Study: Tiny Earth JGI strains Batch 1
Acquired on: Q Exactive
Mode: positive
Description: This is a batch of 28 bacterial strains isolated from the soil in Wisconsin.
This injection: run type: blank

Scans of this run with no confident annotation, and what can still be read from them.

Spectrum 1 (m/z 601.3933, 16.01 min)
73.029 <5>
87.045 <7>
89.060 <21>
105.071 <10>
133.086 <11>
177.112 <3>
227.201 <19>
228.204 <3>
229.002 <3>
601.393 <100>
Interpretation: Fragments with one fitting formula: 133.086 C6H13O3+, 105.071 C8H9+, 89.060 C4H9O2+, 87.045 C4H7O2+, 73.029 C3H5O2+.

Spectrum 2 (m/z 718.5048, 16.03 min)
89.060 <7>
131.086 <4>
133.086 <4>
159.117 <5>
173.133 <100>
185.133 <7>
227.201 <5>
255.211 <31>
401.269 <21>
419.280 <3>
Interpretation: [M+NH4]+ of C45H64O6; a weak lead is CC(C)c1ccc2c(c1)CCC1C(C)(C(=O)OCC(CO)(CO)COC(=O)C3(C)CCCC4(C)c5ccc(C(C)C)cc5CCC34)CCCC21C or something close to it. Class: Prenol lipids.
Annotated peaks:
131.086 = C10H11+
159.117 = C12H15+
173.133 = C13H17+
185.133 = C14H17+
227.201 = C14H27O2+
255.211 = C19H27+
401.269 = C25H37O4+
Ranked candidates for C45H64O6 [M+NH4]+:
47% CC(C)c1ccc2c(c1)CCC1C(C)(C(=O)OCC(CO)(CO)COC(=O)C3(C)CCCC4(C)c5ccc(C(C)C)cc5CCC34)CCCC21C
10% CC(C)c1ccc2c(c1)CCC1CC(C)(C(=O)OCC(CO)(CO)COC(=O)C3(C)CCC4(C)c5ccc(C(C)C)cc5CCC4C3)CCC21C
6% CC(C)c1ccc2c(c1)CCC1C(C)C(C(=O)OCC(CO)(CO)COC(=O)C3(C)CCCC4(C)c5ccc(C(C)C)cc5CCC34)CCC21C
37% something else

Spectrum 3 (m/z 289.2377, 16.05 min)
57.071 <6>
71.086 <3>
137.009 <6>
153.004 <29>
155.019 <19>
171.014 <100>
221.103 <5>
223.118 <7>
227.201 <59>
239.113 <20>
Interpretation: Ion formula probably C16H33O4+. Much of the strong signal is not assigned to this ion.

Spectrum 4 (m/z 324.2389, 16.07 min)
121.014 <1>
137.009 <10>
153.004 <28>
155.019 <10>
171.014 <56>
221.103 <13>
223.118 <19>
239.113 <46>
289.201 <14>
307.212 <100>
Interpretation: Neutral losses: NH3 to 307.212, H2O + NH3 to 289.201.

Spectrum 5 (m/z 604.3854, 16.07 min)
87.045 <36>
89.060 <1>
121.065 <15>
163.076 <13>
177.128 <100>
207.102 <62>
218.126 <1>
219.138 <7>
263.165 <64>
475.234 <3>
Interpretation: [M+NH4]+ of C34H50O8, probably Cc1cc(CCC(=O)OCCOCCOCCOC(=O)CCc2cc(C)c(O)c(C(C)(C)C)c2)cc(C(C)(C)C)c1O. Class: Benzene and substituted derivatives.
Annotated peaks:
87.045 = C4H7O2+
121.065 = C8H9O+
163.076 = C10H11O2+
177.128 = C12H17O+ from *Cc1cc(C)c(O)c(C(C)(C)C)c1
207.102 = C12H15O3+
219.138 = C14H19O2+ from *C(=O)CCc1cc(C)c(O)c(C(C)(C)C)c1
263.165 = C16H23O3+ from *CCOC(=O)CCc1cc(C)c(O)c(C(C)(C)C)c1
Ranked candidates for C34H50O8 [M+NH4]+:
72% Cc1cc(CCC(=O)OCCOCCOCCOC(=O)CCc2cc(C)c(O)c(C(C)(C)C)c2)cc(C(C)(C)C)c1O
28% something else

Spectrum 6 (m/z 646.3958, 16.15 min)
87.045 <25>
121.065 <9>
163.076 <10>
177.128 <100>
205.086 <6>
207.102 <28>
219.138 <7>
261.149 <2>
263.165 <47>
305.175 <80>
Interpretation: Ion C36H56NO9+, likely [M+NH4]+ of C36H52O9; structure open.
Annotated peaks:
87.045 = C4H7O2+
121.065 = C8H9O+
163.076 = C10H11O2+
177.128 = C12H17O+
205.086 = C12H13O3+
207.102 = C12H15O3+
219.138 = C14H19O2+
263.165 = C16H23O3+
305.175 = C18H25O4+
Ranked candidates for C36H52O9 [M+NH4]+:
20% CC(=O)Oc1c(C)cc(CCC(=O)OCCOCCOCCOC(=O)CCc2cc(C)c(O)c(C(C)(C)C)c2)cc1C(C)(C)C (in silico)
80% something else

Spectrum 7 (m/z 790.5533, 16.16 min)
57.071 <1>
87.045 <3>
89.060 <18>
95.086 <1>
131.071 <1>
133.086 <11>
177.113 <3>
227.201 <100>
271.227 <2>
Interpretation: Likely CCCCCCCCCCCC(=O)OCCOCCOCCOCCOCCOCCOCCOCCOCCOCCOCCOCCOCCO or a close isomer (C38H76O15, [M+NH4]+). Class: Fatty Acyls.
Annotated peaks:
89.060 = C4H9O2+
133.086 = C6H13O3+
227.201 = C14H27O2+
Ranked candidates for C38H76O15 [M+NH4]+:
72% CCCCCCCCCCCC(=O)OCCOCCOCCOCCOCCOCCOCCOCCOCCOCCOCCOCCOCCO
28% something else

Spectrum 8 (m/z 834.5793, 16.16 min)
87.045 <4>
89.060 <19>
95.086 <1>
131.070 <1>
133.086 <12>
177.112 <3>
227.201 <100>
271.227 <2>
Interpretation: Likely CCCCCCCCCCCC(=O)OCCOCCOCCOCCOCCOCCOCCOCCOCCOCCOCCOCCOCCOCCO or a close isomer (C40H80O16, [M+NH4]+). Class: Fatty Acyls.
Annotated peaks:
89.060 = C4H9O2+
133.086 = C6H13O3+
227.201 = C14H27O2+
Ranked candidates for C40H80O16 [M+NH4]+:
74% CCCCCCCCCCCC(=O)OCCOCCOCCOCCOCCOCCOCCOCCOCCOCCOCCOCCOCCOCCO
26% something else

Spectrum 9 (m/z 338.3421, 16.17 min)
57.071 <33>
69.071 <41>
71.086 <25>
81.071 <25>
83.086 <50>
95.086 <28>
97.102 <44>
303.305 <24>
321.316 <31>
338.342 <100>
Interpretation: Ion C22H44NO+, likely [M+H]+ of C22H43NO; structure open. Class: Fatty Acyls.
Annotated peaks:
57.071 = C4H9+
69.071 = C5H9+
71.086 = C5H11+
81.071 = C6H9+
83.086 = C6H11+
95.086 = C7H11+
97.102 = C7H13+
303.305 = C22H39+ (H2O + NH3 lost)
321.316 = C22H41O+ (NH3 lost)
338.342 = precursor

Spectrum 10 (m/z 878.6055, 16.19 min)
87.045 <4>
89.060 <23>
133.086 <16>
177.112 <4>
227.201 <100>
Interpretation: Likely CCCCCCCCCCCC(=O)OCCOCCOCCOCCOCCOCCOCCOCCOCCOCCOCCOCCOCCOCCOCCO or a close isomer (C42H84O17, [M+NH4]+). Class: Fatty Acyls.
Annotated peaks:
89.060 = C4H9O2+
133.086 = C6H13O3+
177.112 = C8H17O4+
227.201 = C14H27O2+
Ranked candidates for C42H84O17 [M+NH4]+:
75% CCCCCCCCCCCC(=O)OCCOCCOCCOCCOCCOCCOCCOCCOCCOCCOCCOCCOCCOCCOCCO
25% something else

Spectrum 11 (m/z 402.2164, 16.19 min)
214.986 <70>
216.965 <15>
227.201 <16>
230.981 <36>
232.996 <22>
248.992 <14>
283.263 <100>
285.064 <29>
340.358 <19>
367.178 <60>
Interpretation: No annotation.

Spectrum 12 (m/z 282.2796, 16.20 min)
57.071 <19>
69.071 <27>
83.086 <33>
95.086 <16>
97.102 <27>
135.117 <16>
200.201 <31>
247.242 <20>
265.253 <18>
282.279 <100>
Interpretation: Ion C18H36NO+, likely [M+H]+ of C18H35NO; structure open. Class: Fatty Acyls.
Annotated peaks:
57.071 = C4H9+
69.071 = C5H9+
83.086 = C6H11+
95.086 = C7H11+
97.102 = C7H13+
135.117 = C10H15+
200.201 = C12H26NO+ (C6H10 lost)
247.242 = C18H31+ (H2O + NH3 lost)
265.253 = C18H33O+ (NH3 lost)
282.279 = precursor

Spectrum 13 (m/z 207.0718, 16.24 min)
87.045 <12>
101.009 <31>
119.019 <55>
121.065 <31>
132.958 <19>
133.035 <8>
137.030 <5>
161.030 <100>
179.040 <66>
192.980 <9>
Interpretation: Neutral losses: C2H4 to 179.040, C2H6O to 161.030.

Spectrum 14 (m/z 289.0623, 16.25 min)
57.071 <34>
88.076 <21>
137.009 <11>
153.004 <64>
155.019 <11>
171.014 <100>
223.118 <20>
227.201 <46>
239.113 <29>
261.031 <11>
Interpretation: Neutral losses: C2H4 to 261.031. Fragments with one fitting formula: 88.076 C4H10NO+.

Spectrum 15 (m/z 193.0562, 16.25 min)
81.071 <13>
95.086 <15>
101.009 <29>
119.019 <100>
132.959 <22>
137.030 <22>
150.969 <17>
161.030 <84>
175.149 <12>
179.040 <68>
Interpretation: Neutral losses: CH4O to 161.030.

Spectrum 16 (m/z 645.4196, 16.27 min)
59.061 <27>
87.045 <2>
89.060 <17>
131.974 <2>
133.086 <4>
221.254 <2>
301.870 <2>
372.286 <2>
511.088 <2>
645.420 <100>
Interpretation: Fragments with one fitting formula: 89.060 C4H9O2+, 87.045 C4H7O2+, 59.061 C2H7N2+.

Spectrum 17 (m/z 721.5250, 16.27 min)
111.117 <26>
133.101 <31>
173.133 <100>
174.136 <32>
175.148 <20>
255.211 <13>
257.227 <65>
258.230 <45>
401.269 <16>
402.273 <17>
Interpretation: Fragments with one fitting formula: 173.133 C13H17+, 133.101 C10H13+, 111.117 C8H15+.

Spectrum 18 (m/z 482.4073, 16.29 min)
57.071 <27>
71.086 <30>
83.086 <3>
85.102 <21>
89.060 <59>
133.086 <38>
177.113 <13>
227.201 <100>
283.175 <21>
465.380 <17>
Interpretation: Fragments with one fitting formula: 133.086 C6H13O3+, 89.060 C4H9O2+, 85.102 C6H13+, 71.086 C5H11+, 57.071 C4H9+.

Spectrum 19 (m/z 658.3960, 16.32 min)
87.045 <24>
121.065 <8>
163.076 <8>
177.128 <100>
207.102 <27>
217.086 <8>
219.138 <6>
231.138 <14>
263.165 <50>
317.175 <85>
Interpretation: Ion formula probably C37H56NO9+.
Annotated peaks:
87.045 = C4H7O2+
121.065 = C8H9O+
163.076 = C10H11O2+
177.128 = C12H17O+
207.102 = C12H15O3+
217.086 = C13H13O3+
219.138 = C14H19O2+
231.138 = C15H19O2+
263.165 = C16H23O3+
317.175 = C19H25O4+

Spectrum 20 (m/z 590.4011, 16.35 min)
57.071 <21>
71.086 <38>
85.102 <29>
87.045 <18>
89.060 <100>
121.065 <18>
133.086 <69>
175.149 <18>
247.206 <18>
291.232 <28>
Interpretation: Fragments with one fitting formula: 133.086 C6H13O3+, 121.065 C8H9O+, 89.060 C4H9O2+, 87.045 C4H7O2+, 85.102 C6H13+, 71.086 C5H11+, 57.071 C4H9+.

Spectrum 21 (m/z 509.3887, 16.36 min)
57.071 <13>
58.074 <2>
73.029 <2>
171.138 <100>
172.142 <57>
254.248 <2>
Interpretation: Ion C26H54NO8+, likely [M+NH4]+ of C26H50O8; structure open. The selected precursor is its M+1 isotope peak.

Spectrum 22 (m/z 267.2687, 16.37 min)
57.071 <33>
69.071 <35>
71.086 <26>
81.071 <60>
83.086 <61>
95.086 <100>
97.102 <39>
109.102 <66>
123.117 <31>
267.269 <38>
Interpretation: Ion formula C18H35O+; adduct and structure open. Class: Fatty Acyls.
Annotated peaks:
57.071 = C4H9+
69.071 = C5H9+
71.086 = C5H11+
81.071 = C6H9+
83.086 = C6H11+
95.086 = C7H11+
97.102 = C7H13+
109.102 = C8H13+
123.117 = C9H15+
267.269 = precursor

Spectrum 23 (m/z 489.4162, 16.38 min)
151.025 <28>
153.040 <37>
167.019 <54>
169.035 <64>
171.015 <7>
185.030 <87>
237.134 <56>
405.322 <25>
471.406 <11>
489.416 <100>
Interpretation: Neutral losses: H2O to 471.406.

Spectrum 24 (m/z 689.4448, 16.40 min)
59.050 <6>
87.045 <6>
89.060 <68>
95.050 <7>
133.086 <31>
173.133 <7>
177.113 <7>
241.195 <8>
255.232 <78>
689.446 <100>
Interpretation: Fragments with one fitting formula: 173.133 C13H17+, 133.086 C6H13O3+, 95.050 C6H7O+, 89.060 C4H9O2+, 87.045 C4H7O2+, 59.050 C3H7O+.

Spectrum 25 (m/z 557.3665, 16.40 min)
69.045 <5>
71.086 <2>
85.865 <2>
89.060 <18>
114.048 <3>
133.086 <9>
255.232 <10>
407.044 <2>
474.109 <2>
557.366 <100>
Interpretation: Fragments with one fitting formula: 89.060 C4H9O2+, 71.086 C5H11+, 69.045 C3H5N2+.

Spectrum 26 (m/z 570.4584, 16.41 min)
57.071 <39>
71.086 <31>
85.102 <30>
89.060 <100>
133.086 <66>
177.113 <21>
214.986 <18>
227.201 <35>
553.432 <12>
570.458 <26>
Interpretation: [M+NH4]+ of C29H60O9; a weak lead is CCCCCCCCCCCCCOCCOCCOCCOCCOCCOCCOCCOCCO or something close to it. Class: Organooxygen compounds.
Annotated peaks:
57.071 = C4H9+
71.086 = C5H11+
85.102 = C6H13+
89.060 = C4H9O2+
133.086 = C6H13O3+
177.113 = C8H17O4+
227.201 = C14H27O2+
553.432 = C29H61O9+ (NH3 lost)
570.458 = precursor
Ranked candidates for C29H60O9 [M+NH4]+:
52% CCCCCCCCCCCCCOCCOCCOCCOCCOCCOCCOCCOCCO
5% CC(C)CCCCCCCCCCOCCOCCOCCOCCOCCOCCOCCOCCO
4% CCCCCCCCCCCC(C)OCCOCCOCCOCCOCCOCCOCCOCCO
39% something else

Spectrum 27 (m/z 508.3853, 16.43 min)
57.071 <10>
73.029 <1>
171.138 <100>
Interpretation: [M+NH4]+ of C26H50O8; a weak lead is CCCCC(CC)C(=O)OCCOCCOCCOCCOCCOC(=O)C(CC)CCCC or something close to it.
Annotated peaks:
57.071 = C4H9+
171.138 = C10H19O2+
Ranked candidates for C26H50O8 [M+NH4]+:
28% CCCCC(CC)C(=O)OCCOCCOCCOCCOCCOC(=O)C(CC)CCCC
3% CCCCCCCC(=O)OCCOCCOCCOCCOCCOC(=O)C(CC)CCCC
69% something else

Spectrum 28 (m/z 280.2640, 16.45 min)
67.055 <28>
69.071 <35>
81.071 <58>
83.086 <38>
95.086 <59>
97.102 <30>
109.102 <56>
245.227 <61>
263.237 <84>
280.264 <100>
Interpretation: Tentatively the lipid FA 18:2 amide (C18H33NO, [M+H]+).
Annotated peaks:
67.055 = C5H7+
69.071 = C5H9+
81.071 = C6H9+
83.086 = C6H11+
95.086 = C7H11+
97.102 = C7H13+
109.102 = C8H13+
245.227 = C18H29+ (H2O + NH3 lost)
263.237 = C18H31O+ (NH3 lost)
280.264 = precursor

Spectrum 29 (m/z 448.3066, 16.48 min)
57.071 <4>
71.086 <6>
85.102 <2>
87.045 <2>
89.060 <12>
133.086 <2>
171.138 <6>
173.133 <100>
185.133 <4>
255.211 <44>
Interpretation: Ion C26H42NO5+, likely [M+NH4]+ of C26H38O5; structure open. Class: Prenol lipids.
Annotated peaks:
71.086 = C5H11+
171.138 = C10H19O2+
173.133 = C13H17+
185.133 = C14H17+
255.211 = C19H27+
Ranked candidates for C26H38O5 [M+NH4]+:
13% CC(=O)OCCOCCOC(=O)C1(C)CCCC2(C)c3ccc(C(C)C)cc3CCC12 (in silico)
7% C=CC(=O)OCC(O)COC(O)C1(C)CCCC2(C)c3ccc(C(C)C)cc3CCC21
80% something else

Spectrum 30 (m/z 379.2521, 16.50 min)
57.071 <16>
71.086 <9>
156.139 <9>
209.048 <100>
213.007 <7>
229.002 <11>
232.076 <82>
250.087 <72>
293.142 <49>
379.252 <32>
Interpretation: Fragments with one fitting formula: 156.139 C9H18NO+, 71.086 C5H11+, 57.071 C4H9+.
